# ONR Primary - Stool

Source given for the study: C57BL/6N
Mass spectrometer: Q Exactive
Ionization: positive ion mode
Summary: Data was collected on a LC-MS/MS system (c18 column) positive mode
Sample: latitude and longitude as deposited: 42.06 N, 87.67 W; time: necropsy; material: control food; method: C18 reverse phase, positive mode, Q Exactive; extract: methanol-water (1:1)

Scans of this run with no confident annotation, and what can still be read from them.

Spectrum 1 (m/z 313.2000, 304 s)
67.0544 | 642 (C5H7+); 69.0701 | 430 (C5H9+); 81.0700 | 510 (C6H9+); 85.1011 | 417 (C6H13+); 93.0699 | 478 (C7H9+); 95.0855 | 1000 (C7H11+); 107.0853 | 528 (C8H11+); 113.0959 | 474 (C7H13O+); 121.1009 | 557 (C9H13+); 125.0960 | 420 (C8H13O+)
ID: Ion formula probably C17H29O5+.

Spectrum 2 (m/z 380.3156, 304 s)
67.0545 | 244 (C5H7+); 81.0700 | 355 (C6H9+); 93.0697 | 355 (C7H9+); 95.0854 | 338 (C7H11+); 107.0853 | 257 (C8H11+); 121.1010 | 246 (C9H13+); 133.1009 | 245 (C10H13+); 195.0989 | 246; 335.2188 | 380; 380.3166 | 1000 (precursor)
ID: Composition C23H42NO3+; not identified further.

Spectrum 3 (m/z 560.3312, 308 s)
86.0964 | 162 (C5H12N+); 104.1069 | 1000 (C5H14NO+); 146.9817 | 152 (C2H5NaO4P+); 377.2648 | 106 (C21H38NaO4+); 501.2587 | 317 (C23H43NaO8P+ loss of C3H9N)
ID: Probably LPC 18:1;O, C26H52NO8P, as [M+Na]+.

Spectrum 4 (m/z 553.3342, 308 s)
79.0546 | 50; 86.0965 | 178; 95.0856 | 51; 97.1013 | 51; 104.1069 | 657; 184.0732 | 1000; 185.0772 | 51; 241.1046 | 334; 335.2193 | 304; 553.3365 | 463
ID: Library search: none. No formula scored well. Low-mass fragments fit 104.1069 C5H14NO+, 97.1013 C7H13+, 95.0856 C7H11+, 86.0965 C5H12N+. Commonly read as 104.1069 (choline), though other structures fit.

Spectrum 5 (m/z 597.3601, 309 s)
95.0854 | 40 (C7H11+); 97.1011 | 55 (C7H13+); 125.0961 | 63 (C8H13O+); 189.1116 | 35 (C9H17O4+); 211.0936 | 94 (C9H16NaO4+); 267.1206 | 49 (C12H20NaO5+); 285.1310 | 58 (C12H22NaO6+); 353.2297 | 266 (C18H34NaO5+); 409.2557 | 266 (C21H38NaO6+); 597.3610 | 1000 (precursor)
ID: Ion C30H54NaO10+, likely [M+Na]+ of C30H54O10; structure open.

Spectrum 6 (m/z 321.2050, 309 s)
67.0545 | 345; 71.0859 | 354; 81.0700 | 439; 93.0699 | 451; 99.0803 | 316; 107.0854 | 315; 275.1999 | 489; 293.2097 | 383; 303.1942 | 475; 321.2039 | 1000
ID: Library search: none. No formula scored well. Mass differences fit H2O to 303.1942, CO to 293.2097, CH2O2 to 275.1999. Low-mass fragments fit 107.0854 C8H11+, 99.0803 C6H11O+, 93.0699 C7H9+, 81.0700 C6H9+, 71.0859 C5H11+, 67.0545 C5H7+.

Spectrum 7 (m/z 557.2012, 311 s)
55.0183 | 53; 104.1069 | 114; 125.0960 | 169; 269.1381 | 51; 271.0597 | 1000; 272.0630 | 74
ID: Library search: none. No formula scored well. Low-mass fragments fit 125.0960 C8H13O+, 104.1069 C5H14NO+, 55.0183 C3H3O+.

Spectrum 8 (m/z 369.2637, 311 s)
67.0546 | 619 (C5H7+); 71.0858 | 455 (C5H11+); 81.0700 | 847 (C6H9+); 93.0699 | 520 (C7H9+); 95.0855 | 756 (C7H11+); 107.0856 | 544 (C8H11+); 109.1012 | 681 (C8H13+); 121.1012 | 478 (C9H13+); 151.1114 | 511 (C10H15O+); 277.2158 | 1000 (C18H29O2+ loss of C3H8O3)
ID: Ion formula probably C21H37O5+.

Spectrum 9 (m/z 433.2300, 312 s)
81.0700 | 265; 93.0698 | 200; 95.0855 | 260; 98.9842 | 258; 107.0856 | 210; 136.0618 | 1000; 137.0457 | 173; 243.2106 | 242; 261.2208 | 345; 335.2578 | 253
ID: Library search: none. No formula scored well. Low-mass fragments fit 137.0457 C5H5N4O+, 136.0618 C5H6N5+, 107.0856 C8H11+, 95.0855 C7H11+, 93.0698 C7H9+, 81.0700 C6H9+. Commonly read as 136.0618 (protonated adenine), though other structures fit.

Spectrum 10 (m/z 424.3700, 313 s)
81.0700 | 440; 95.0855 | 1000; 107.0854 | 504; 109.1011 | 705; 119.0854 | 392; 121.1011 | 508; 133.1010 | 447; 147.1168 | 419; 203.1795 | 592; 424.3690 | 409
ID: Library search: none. Tentative formulas, best first: C27H51ClN+ (100% of fragment height). Low-mass fragments fit 147.1168 C11H15+, 133.1010 C10H13+, 121.1011 C9H13+, 119.0854 C9H11+, 109.1011 C8H13+, 107.0854 C8H11+, 95.0855 C7H11+, 81.0700 C6H9+.

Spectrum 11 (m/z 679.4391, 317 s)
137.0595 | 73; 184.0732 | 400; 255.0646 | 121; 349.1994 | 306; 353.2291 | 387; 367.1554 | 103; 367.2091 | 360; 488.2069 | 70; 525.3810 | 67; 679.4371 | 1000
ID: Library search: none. No formula scored well.

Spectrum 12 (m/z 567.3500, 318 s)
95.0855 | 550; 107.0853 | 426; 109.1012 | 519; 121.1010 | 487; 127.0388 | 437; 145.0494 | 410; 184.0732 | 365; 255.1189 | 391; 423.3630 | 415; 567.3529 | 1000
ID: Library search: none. No formula scored well. Low-mass fragments fit 145.0494 C6H9O4+, 127.0388 C6H7O3+, 121.1010 C9H13+, 109.1012 C8H13+, 107.0853 C8H11+, 95.0855 C7H11+.

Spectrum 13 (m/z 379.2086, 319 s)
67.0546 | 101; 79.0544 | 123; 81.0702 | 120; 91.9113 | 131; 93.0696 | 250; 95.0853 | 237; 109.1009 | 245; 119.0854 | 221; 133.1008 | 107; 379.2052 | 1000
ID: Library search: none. Tentative formulas, best first: C19H32NaO6+ (86% of fragment height). Low-mass fragments fit 133.1008 C10H13+, 119.0854 C9H11+, 109.1009 C8H13+, 95.0853 C7H11+, 93.0696 C7H9+, 81.0702 C6H9+, 79.0544 C6H7+, 67.0546 C5H7+.

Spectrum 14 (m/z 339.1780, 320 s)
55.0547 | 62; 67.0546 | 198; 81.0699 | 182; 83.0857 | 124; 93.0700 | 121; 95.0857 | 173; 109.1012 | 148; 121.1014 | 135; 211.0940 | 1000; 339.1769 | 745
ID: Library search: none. Tentative formulas, best first: C16H28NaO6+ (93% of fragment height). Low-mass fragments fit 121.1014 C9H13+, 109.1012 C8H13+, 95.0857 C7H11+, 93.0700 C7H9+, 83.0857 C6H11+, 81.0699 C6H9+, 67.0546 C5H7+, 55.0547 C4H7+.

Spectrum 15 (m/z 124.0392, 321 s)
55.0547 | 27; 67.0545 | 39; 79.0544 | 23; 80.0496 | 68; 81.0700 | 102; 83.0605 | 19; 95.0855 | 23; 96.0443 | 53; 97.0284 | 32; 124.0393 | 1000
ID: Ion C6H6NO2+, likely [M+H]+ of C6H5NO2; structure open.

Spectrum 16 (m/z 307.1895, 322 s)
67.0545 | 249 (C5H7+); 81.0699 | 330 (C6H9+); 95.0854 | 274 (C7H11+); 119.0854 | 271 (C9H11+); 135.0802 | 292 (C9H11O+); 151.0752 | 1000 (C9H11O2+); 179.1064 | 332 (C11H15O2+); 261.1841 | 358 (C17H25O2+ loss of CH2O2); 289.1791 | 890 (C18H25O3+ loss of H2O); 307.1892 | 608 (precursor)
ID: Tentatively 5'-Carboxy-gamma-chromanol, Cc1c(O)cc2c(c1C)OC(C)(CCCC(C)C(=O)O)CC2 (C18H26O4, [M+H]+).
Structure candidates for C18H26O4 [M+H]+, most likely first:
5'-Carboxy-gamma-chromanol, Cc1c(O)cc2c(c1C)OC(C)(CCCC(C)C(=O)O)CC2 0.58
none of these 0.42

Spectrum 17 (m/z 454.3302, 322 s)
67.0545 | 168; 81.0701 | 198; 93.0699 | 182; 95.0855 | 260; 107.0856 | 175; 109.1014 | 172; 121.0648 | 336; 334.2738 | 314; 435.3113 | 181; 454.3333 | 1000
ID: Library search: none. Tentative formulas, best first: C29H44NO3+ (96% of fragment height). Top candidate: [M+H]+ of C29H43NO3. Under C29H44NO3+: fragment formulas: 334.2738 C21H36NO2+, 121.0648 C8H9O+, 109.1014 C8H13+, 107.0856 C8H11+, 95.0855 C7H11+, 93.0699 C7H9+, 81.0701 C6H9+, 67.0545 C5H7+.

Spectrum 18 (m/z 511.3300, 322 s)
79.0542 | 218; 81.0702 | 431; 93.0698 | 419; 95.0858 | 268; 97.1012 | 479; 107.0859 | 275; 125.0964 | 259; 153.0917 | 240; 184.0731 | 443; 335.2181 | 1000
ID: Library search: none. No formula scored well. Low-mass fragments fit 125.0964 C8H13O+, 107.0859 C8H11+, 97.1012 C7H13+, 95.0858 C7H11+, 93.0698 C7H9+, 81.0702 C6H9+, 79.0542 C6H7+.

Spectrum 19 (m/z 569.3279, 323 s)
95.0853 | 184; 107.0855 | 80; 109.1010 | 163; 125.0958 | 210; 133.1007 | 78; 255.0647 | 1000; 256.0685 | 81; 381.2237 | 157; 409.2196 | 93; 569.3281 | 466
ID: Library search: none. No formula scored well. Low-mass fragments fit 133.1007 C10H13+, 125.0958 C8H13O+, 109.1010 C8H13+, 107.0855 C8H11+, 95.0853 C7H11+.

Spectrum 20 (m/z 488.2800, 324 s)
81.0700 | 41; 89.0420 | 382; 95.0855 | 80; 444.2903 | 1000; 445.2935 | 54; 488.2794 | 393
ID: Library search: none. No formula scored well. Mass differences fit CO2 to 444.2903. Low-mass fragments fit 95.0855 C7H11+.

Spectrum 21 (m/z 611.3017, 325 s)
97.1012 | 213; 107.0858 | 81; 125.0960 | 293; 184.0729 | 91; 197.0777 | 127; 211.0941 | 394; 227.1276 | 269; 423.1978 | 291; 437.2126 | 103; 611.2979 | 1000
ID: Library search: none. No formula scored well. Low-mass fragments fit 125.0960 C8H13O+, 107.0858 C8H11+, 97.1012 C7H13+.

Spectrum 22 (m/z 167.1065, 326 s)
67.0545 | 312 (C5H7+); 79.0544 | 424 (C6H7+ loss of C4H8O2); 81.0700 | 269 (C6H9+ loss of C4H6O2); 84.9597 | 1000; 93.0698 | 501 (C7H9+ loss of C3H6O2); 107.0855 | 812 (C8H11+ loss of C2H4O2); 121.1011 | 724 (C9H13+ loss of CH2O2); 131.0854 | 263 (C10H11+ loss of 2 H2O); 149.0961 | 623 (C10H13O+ loss of H2O); 167.1064 | 768 (precursor)
ID: Composition C10H15O2+; not identified further.

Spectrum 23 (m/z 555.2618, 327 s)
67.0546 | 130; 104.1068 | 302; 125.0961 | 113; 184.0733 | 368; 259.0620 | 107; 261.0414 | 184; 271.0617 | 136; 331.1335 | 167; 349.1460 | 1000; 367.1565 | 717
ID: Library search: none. No formula scored well. Low-mass fragments fit 125.0961 C8H13O+, 104.1068 C5H14NO+, 67.0546 C5H7+. Commonly read as 104.1068 (choline), though other structures fit.

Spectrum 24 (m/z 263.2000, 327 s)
67.0544 | 446 (C5H7+); 79.0543 | 375 (C6H7+); 81.0700 | 581 (C6H9+); 93.0698 | 679 (C7H9+); 95.0856 | 605 (C7H11+); 107.0856 | 405 (C8H11+); 109.1014 | 358 (C8H13+); 121.1009 | 450 (C9H13+); 135.1168 | 374 (C10H15+); 263.2010 | 1000 (precursor)
ID: A weak lead: FA 17:3;O, C17H28O3, [M+H-H2O]+.

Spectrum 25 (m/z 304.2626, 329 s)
67.0545 | 101 (C5H7+); 69.0701 | 37 (C5H9+); 79.0543 | 35 (C6H7+); 81.0700 | 110 (C6H9+); 93.0698 | 52 (C7H9+); 95.0855 | 95 (C7H11+); 98.0601 | 83 (C5H8NO+); 107.0852 | 37 (C8H11+); 109.1011 | 38 (C8H13+); 304.2627 | 1000 (precursor)
ID: Ion formula probably C20H34NO+.
Structure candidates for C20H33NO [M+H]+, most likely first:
CCC=CCC=CCC=CCCCCCCCC1=NCCO1 (in silico) 0.12
none of these 0.88

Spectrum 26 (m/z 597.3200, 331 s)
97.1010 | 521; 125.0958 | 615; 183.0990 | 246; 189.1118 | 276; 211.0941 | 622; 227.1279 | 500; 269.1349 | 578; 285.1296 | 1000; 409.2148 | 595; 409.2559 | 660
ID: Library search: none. No formula scored well. Low-mass fragments fit 125.0958 C8H13O+, 97.1010 C7H13+.

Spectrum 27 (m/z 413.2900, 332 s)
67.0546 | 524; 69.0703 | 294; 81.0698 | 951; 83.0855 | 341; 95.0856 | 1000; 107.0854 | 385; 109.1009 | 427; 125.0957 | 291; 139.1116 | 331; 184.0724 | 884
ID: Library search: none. No formula scored well. Low-mass fragments fit 139.1116 C9H15O+, 125.0957 C8H13O+, 109.1009 C8H13+, 107.0854 C8H11+, 95.0856 C7H11+, 83.0855 C6H11+, 81.0698 C6H9+, 69.0703 C5H9+, 67.0546 C5H7+.

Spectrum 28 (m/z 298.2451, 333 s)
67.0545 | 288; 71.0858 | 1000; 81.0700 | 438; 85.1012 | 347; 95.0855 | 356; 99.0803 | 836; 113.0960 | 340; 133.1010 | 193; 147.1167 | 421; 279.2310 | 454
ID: Composition C18H33O3+; not identified further. The selected precursor is its M+1 isotope peak.

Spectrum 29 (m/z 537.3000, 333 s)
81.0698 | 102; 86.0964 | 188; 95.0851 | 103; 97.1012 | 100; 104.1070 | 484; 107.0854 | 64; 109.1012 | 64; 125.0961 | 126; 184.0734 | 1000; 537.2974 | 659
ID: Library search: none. No formula scored well. Low-mass fragments fit 125.0961 C8H13O+, 109.1012 C8H13+, 107.0854 C8H11+, 104.1070 C5H14NO+, 97.1012 C7H13+, 95.0851 C7H11+, 86.0964 C5H12N+, 81.0698 C6H9+. Commonly read as 104.1070 (choline), though other structures fit.

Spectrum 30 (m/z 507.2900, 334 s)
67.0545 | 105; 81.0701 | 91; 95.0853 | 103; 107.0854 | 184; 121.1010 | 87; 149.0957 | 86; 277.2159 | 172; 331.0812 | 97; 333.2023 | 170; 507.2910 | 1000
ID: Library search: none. Tentative formulas, best first: C23H43N2O10+ (90% of fragment height). Low-mass fragments fit 149.0957 C10H13O+, 121.1010 C9H13+, 107.0854 C8H11+, 95.0853 C7H11+, 81.0701 C6H9+, 67.0545 C5H7+.
